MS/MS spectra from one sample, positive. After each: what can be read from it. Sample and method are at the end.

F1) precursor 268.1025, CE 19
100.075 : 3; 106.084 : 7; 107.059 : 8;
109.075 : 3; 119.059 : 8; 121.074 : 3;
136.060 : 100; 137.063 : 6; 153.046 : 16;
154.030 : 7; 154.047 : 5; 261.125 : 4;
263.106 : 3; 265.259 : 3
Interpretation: C10H14N5O4+; most likely C10H13N5O4 as [M+H]+. No structure assigned. Class: Purine nucleosides. It comes off at 212 s.
Peak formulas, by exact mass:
107.059 C6H7N2+
119.059 C7H7N2+
136.060 C4H10NO4+
Possible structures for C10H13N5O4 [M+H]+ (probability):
Adenosine, Nc1ncnc2c1ncn2C1OC(CO)C(O)C1O (0.25)
2-(hydroxymethyl)-5-(2-imino-1H-purin-9-yl)oxolane-3,4-diol, N=c1nc2c(c[nH]1)ncn2C1OC(CO)C(O)C1O (0.04)
2-(6-aminopurin-9-yl)oxane-3,4,5-triol, Nc1ncnc2c1ncn2C1OCC(O)C(O)C1O (0.03)
none of these (0.68)

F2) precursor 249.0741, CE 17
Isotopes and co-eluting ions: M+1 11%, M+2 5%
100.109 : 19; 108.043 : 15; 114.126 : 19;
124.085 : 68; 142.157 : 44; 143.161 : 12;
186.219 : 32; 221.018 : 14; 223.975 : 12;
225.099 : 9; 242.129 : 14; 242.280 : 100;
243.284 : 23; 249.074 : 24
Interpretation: Small ions: 124.085 C6H10N3+. It comes off at 223 s.

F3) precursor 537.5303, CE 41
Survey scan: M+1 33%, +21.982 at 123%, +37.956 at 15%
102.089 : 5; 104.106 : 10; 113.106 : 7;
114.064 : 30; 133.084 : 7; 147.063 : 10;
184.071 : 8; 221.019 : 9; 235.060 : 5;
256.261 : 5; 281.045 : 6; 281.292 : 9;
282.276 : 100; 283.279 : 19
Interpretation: C34H69N2O2+; most likely C34H68N2O2 as [M+H]+. No structure assigned. This scan alone may not settle the call. It comes off at 226 s.
Peak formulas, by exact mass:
104.106 C5H14NO+
113.106 C6H13N2+
256.261 C16H34NO+
281.292 C18H37N2+
282.276 C18H36NO+
Possible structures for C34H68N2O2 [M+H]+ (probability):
N-[2-(hexadecanoylamino)ethyl]hexadecanamide, CCCCCCCCCCCCCCCC(=O)NCCNC(=O)CCCCCCCCCCCCCCC (0.25)
none of these (0.75)

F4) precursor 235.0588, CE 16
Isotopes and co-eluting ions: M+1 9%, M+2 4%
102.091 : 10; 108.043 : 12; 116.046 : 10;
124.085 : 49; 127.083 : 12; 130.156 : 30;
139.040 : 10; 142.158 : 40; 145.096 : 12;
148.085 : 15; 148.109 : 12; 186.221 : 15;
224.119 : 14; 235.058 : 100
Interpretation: Small ions: 124.085 C6H10N3+, 102.091 C5H12NO+. It comes off at 230 s.

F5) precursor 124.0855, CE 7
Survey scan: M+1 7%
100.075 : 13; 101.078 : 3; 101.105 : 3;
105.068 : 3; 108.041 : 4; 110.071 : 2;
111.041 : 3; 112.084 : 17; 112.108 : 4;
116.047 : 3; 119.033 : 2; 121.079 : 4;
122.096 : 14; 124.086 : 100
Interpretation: No annotation. It comes off at 234 s.

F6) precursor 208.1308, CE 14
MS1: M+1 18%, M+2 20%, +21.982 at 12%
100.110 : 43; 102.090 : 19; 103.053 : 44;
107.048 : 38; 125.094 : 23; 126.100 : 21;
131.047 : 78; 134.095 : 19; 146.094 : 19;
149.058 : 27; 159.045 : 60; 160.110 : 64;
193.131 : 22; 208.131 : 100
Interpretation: Best ion formula, uncertain: C12H18NO2+. The call may need more than this one scan. It comes off at 236 s.

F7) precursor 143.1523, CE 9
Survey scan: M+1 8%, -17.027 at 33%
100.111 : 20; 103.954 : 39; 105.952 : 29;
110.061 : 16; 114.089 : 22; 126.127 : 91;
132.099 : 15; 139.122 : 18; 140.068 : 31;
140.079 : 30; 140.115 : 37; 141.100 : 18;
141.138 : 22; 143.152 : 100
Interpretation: Losses from the precursor: NH3 to 126.127. Small ions: 141.138 C8H17N2+, 126.127 C8H16N+, 100.111 C6H14N+. It comes off at 244 s.

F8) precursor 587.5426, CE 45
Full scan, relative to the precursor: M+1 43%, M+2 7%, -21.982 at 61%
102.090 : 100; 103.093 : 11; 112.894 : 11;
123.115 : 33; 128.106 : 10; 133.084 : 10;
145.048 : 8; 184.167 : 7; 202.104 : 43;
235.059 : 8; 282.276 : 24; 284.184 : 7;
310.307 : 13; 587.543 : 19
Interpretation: C36H72N2NaO2+; most likely C36H72N2O2 as [M+Na]+. No structure assigned. This ion alone may not settle the call. It comes off at 251 s.
Peak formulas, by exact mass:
102.090 C5H12NO+
123.115 C9H15+
128.106 C7H14NO+
184.167 C11H22NO+
282.276 C18H36NO+
310.307 C20H40NO+
587.543 precursor

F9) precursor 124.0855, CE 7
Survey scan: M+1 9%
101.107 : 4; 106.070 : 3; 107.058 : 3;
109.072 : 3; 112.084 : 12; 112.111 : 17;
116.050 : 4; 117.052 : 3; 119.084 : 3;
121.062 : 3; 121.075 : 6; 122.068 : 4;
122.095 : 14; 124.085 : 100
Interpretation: Losses from the precursor: NH3 to 107.058. It comes off at 260 s.

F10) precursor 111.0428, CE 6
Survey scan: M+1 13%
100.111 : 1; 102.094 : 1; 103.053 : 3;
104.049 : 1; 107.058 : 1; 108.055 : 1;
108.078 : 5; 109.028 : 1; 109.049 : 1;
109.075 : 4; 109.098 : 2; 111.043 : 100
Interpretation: Best ion formula, uncertain: C6H7O2+. Possibly formed in the source. It comes off at 265 s.

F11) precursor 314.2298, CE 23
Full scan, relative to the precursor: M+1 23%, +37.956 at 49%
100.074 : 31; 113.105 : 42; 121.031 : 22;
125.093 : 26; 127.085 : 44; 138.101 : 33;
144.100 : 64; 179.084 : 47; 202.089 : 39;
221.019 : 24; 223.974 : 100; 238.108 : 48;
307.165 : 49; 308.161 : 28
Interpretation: Small ions: 138.101 C7H12N3+, 113.105 C6H13N2+. It comes off at 266 s.

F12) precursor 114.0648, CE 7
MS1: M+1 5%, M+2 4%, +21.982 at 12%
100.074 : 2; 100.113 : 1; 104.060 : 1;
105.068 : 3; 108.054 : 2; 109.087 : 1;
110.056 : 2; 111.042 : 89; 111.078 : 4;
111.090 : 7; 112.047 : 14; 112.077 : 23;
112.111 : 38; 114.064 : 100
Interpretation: Best ion formula, uncertain: C4H8N3O+. Possibly formed in the source. It comes off at 266 s.

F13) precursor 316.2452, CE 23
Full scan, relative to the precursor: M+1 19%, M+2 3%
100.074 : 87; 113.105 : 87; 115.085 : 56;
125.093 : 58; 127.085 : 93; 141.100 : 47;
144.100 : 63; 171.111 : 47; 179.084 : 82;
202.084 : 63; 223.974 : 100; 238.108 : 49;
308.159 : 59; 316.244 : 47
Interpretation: Best ion formula, uncertain: C17H34NO4+. This scan alone may not settle the call. Some main peaks are unassigned, so the spectrum may be mixed. It comes off at 269 s.

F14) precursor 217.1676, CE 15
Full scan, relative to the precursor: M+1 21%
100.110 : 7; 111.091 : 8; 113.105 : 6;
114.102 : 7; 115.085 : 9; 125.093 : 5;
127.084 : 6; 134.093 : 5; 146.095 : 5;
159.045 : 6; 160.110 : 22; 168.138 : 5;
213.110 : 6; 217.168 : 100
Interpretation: Small ions: 146.095 C10H12N+, 113.105 C6H13N2+, 111.091 C6H11N2+. It comes off at 271 s.

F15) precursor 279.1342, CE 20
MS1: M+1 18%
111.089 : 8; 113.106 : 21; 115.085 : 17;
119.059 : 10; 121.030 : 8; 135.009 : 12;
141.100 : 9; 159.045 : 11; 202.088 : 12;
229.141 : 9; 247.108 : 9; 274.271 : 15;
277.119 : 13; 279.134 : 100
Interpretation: Losses from the precursor: CH4O to 247.108. Small ions: 119.059 C7H7N2+, 115.085 C5H11N2O+, 113.106 C6H13N2+. It comes off at 279 s.

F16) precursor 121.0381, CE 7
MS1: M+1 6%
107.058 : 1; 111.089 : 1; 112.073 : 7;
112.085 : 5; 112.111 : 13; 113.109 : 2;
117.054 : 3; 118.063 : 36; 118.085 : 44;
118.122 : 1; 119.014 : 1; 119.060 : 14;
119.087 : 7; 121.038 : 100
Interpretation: Unknown. It comes off at 280 s.

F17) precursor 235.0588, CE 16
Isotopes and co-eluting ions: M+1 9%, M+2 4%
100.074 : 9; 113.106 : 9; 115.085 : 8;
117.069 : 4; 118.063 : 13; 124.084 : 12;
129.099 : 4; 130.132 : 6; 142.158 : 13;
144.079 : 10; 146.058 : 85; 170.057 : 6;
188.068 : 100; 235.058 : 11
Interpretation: Small ions: 115.085 C5H11N2O+. It comes off at 282 s.

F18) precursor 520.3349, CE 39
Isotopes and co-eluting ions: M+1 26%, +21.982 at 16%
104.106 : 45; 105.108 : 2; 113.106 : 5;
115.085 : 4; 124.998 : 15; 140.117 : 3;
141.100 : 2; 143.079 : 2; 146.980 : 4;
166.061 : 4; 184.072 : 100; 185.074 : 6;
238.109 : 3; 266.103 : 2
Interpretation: C26H51NO7P+; most likely C26H50NO7P as [M+H]+. No structure assigned. Class: Glycerophospholipids. It comes off at 282 s.
Peak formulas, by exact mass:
104.106 C5H14NO+
124.998 C2H6O4P+
184.072 C5H15NO4P+

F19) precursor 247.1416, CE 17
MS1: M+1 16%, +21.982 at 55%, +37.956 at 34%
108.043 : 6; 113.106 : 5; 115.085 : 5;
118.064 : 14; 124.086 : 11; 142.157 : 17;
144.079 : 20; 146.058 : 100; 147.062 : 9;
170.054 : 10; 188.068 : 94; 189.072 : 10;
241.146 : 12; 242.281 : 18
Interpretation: Composition C14H19N2O2+; not identified further. Class: Carboxylic acids and derivatives. This scan alone may not settle the call. It comes off at 282 s.
Peak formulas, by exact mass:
108.043 C6H6NO+
113.106 C6H13N2+
115.085 C5H11N2O+
118.064 C8H8N+
144.079 C10H10N+
146.058 C9H8NO+
188.068 C11H10NO2+ loss of C3H9N

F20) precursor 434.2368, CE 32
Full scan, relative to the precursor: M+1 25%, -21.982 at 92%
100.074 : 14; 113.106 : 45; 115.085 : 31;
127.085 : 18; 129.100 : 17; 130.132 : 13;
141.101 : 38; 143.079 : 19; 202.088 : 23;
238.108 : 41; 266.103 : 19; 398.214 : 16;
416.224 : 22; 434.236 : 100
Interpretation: Losses from the precursor: 2 H2O to 398.214. Small ions: 130.132 C6H16N3+, 115.085 C5H11N2O+, 113.106 C6H13N2+. It comes off at 283 s.

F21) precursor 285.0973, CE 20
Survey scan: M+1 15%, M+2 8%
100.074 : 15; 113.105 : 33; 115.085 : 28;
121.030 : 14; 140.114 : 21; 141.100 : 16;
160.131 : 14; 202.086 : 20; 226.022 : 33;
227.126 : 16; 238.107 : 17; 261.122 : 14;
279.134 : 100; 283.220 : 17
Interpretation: Best ion formula, uncertain: C14H18KN2O2+. This ion alone may not settle the call. Some main peaks are unassigned, so the spectrum may be mixed. It comes off at 285 s.

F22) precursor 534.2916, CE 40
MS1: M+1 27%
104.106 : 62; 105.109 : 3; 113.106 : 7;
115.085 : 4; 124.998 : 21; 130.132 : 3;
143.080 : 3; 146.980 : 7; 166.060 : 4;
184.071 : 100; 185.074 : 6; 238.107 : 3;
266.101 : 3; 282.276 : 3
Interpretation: Tentatively the lipid LPC 16:0 (C24H50NO7P, [M+K]+). It comes off at 286 s.
Peak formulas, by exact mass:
104.106 C5H14NO+

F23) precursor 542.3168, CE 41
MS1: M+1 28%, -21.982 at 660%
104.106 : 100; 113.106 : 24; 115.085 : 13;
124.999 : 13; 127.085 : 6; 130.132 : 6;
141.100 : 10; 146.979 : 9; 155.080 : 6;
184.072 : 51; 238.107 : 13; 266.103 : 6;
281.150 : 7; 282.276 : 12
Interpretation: Tentatively the lipid LPC 18:2 (C26H50NO7P, [M+Na]+). This ion alone may not settle the call. It comes off at 288 s.
Peak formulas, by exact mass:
104.106 C5H14NO+
282.276 C18H36NO+

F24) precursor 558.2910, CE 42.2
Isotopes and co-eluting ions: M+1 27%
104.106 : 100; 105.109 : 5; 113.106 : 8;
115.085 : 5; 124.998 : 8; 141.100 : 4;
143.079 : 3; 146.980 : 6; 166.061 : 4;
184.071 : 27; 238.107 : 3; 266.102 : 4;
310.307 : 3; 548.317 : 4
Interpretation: Best ion formula, uncertain: C26H50KNO7P+. It comes off at 293 s.
Peak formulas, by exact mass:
104.106 C5H14NO+
124.998 C2H6O4P+

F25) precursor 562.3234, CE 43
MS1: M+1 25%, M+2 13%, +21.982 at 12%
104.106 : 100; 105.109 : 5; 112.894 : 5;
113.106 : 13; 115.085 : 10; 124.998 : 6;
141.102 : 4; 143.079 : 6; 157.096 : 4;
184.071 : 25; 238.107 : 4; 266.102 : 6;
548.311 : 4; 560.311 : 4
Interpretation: Likely the lipid LPC 18:0 (C26H54NO7P, [M+K]+). This ion alone may not settle the call. It comes off at 294 s.
Peak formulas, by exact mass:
104.106 C5H14NO+

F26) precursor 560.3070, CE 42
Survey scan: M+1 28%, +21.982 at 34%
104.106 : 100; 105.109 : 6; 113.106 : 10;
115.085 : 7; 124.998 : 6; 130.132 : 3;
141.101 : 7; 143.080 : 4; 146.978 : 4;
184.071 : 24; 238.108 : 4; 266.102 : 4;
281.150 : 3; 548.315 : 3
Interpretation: Likely the lipid LPC 18:1 (C26H52NO7P, [M+K]+). This ion alone may not settle the call. It comes off at 294 s.
Peak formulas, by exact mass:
104.106 C5H14NO+

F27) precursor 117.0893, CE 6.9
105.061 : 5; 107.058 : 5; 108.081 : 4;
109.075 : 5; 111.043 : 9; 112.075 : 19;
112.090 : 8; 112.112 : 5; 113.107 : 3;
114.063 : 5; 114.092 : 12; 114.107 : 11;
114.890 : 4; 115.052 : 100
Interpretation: Best ion formula, uncertain: C6H13O2+. Possibly formed in the source. Some main peaks are unassigned, so the spectrum may be mixed. It comes off at 294 s.

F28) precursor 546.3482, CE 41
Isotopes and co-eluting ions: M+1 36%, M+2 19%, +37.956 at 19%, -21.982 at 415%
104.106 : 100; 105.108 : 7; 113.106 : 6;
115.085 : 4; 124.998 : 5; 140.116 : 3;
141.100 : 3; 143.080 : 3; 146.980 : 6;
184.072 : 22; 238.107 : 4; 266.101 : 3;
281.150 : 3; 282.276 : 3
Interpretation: Tentatively the lipid LPC 18:0 or its isomer PC O-18:0 (C26H54NO7P, [M+Na]+). It comes off at 294 s.
Peak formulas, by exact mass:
104.106 C5H14NO+
146.980 C2H5NaO4P+

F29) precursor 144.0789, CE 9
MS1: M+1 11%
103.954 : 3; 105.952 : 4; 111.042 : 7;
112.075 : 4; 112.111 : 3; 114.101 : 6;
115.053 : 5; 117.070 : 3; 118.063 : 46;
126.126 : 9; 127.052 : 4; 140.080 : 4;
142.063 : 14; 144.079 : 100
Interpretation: Best ion formula, uncertain: C10H10N+. It comes off at 295 s.
Peak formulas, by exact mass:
115.053 C9H7+ loss of CH3N
117.070 C9H9+ loss of HCN
118.063 C8H8N+ loss of C2H2
144.079 precursor

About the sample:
Organism: Homo sapiens
Mass spectrometer: Agilent 6550 QTOF
Method: HILIC positive mode
Material: follicular fluid
Sample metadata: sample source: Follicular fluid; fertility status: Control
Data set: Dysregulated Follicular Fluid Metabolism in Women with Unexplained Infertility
